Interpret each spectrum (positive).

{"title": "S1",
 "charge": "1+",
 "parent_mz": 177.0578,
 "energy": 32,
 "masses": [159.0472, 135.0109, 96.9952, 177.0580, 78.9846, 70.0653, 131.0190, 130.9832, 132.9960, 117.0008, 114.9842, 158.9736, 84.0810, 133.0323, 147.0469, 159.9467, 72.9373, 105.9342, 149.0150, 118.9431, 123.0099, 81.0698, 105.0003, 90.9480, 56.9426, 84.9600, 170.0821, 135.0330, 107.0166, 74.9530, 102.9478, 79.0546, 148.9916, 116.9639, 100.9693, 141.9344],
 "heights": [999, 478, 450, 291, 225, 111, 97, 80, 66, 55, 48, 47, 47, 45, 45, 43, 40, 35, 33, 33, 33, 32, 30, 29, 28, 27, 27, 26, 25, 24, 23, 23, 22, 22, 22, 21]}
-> Mass differences fit H2O to 159.0472, C3H6 to 135.0109. RT = 1.5 min

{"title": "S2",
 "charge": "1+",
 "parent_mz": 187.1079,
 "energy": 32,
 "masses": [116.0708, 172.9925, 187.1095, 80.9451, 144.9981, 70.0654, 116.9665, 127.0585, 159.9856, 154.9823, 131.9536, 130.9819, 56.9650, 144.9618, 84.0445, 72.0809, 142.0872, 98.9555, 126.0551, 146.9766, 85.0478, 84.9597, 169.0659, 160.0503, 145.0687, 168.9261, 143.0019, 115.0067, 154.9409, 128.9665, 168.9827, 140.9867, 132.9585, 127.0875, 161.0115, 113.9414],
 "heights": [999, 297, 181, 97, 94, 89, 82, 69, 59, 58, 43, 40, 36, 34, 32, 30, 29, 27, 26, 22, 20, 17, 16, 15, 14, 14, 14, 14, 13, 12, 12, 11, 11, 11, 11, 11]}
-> Ion formula probably C8H15N2O3+. May be an in-source fragment. RT = 1.5 min.
Peak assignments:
- 70.0654 C4H8N+
- 116.0708 C5H10NO2+ (C3H5NO lost)
- 187.1095 precursor

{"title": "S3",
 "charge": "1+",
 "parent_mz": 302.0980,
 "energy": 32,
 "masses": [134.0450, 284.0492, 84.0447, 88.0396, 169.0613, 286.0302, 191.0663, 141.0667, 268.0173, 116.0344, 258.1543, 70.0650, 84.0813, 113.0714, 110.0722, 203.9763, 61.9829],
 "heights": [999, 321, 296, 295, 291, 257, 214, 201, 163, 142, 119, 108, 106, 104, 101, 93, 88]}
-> Ion formula probably C11H16N3O7+. RT = 1.5 min.
Peak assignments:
- 70.0650 C4H8N+
- 84.0447 C4H6NO+
- 84.0813 C5H10N+
- 88.0396 C3H6NO2+
- 110.0722 C5H8N3+
- 113.0714 C5H9N2O+
- 116.0344 C4H6NO3+
- 134.0450 C4H8NO4+
- 141.0667 C6H9N2O2+
- 169.0613 C7H9N2O3+
- 191.0663 C6H11N2O5+

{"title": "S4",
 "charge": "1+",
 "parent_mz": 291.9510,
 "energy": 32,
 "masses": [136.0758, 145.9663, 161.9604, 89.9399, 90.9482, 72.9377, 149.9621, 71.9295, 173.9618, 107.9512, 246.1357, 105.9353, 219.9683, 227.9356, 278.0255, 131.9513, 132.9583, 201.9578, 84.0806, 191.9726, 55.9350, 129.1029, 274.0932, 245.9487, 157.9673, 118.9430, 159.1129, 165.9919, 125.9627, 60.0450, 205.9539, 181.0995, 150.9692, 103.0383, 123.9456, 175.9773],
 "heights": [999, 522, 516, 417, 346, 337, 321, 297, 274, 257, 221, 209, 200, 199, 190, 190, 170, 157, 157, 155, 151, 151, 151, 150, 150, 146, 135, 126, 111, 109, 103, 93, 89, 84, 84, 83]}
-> Reads as inorganic or metal-containing ion. RT = 1.5 min

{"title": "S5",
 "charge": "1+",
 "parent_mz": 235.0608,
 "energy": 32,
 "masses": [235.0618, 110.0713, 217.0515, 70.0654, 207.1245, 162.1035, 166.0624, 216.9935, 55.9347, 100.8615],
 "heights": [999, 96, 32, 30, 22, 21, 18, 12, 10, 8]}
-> Mass differences fit H2O to 217.0515. By mass alone: 110.0713 C5H8N3+, 70.0654 C4H8N+. Commonly read as 110.0713 (histidine immonium), 70.0654 (proline immonium), though other structures fit. RT = 1.5 min

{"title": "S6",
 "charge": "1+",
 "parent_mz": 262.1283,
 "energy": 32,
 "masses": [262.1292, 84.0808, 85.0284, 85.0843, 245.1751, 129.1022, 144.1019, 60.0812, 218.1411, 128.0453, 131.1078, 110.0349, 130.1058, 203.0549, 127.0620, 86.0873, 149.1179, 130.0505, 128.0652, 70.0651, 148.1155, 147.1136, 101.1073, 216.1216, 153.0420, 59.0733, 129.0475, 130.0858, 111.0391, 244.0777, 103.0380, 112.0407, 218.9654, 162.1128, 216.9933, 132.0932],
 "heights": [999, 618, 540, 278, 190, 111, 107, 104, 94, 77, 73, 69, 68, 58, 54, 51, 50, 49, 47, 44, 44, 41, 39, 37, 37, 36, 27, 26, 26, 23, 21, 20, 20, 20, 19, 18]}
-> Tentatively the lipid CAR 4:1;O2 (C11H19NO6, [M+H]+). The spectrum may be mixed. RT = 1.5 min.
Peak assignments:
- 60.0812 C3H10N+
- 70.0651 C4H8N+
- 84.0808 C5H10N+
- 85.0284 C4H5O2+
- 130.0505 C5H8NO3+
- 130.0858 C6H12NO2+
- 144.1019 C7H14NO2+
- 149.1179 C7H17O3+
- 203.0549 C8H11O6+ (C3H9N lost)
- 262.1292 precursor

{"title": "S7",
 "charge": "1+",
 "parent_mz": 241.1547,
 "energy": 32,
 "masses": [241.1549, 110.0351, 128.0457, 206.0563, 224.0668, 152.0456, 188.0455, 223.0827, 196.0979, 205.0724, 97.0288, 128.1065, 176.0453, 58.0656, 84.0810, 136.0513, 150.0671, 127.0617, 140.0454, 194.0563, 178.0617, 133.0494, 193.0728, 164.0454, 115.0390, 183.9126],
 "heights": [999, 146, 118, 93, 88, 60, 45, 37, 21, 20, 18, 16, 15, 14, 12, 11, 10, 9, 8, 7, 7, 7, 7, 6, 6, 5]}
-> Ion formula probably C12H21N2O3+. This scan alone may not settle the call. RT = 1.5 min

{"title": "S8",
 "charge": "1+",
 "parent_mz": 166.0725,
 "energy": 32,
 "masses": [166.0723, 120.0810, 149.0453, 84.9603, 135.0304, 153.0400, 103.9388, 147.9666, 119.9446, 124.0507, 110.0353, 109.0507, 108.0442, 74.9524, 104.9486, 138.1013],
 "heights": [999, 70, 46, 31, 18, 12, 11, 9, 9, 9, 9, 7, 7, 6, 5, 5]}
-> Likely formula C6H7N5O ([M+H]+, ion C6H8N5O+). RT = 1.5 min

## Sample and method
Organism or sample type: Homo sapiens
Acquired on: Thermo Q Exactive HF-X Orbitrap
Material: seminal plasma
Clinical group: normal semen quality
Birth outcome: Live birth
Sample metadata: chromatography: Reversed phase; Acquity UPLC HSS T3 C18 (100 x 2.1mm, 1.8um); seminal quality: NSQ
Dataset: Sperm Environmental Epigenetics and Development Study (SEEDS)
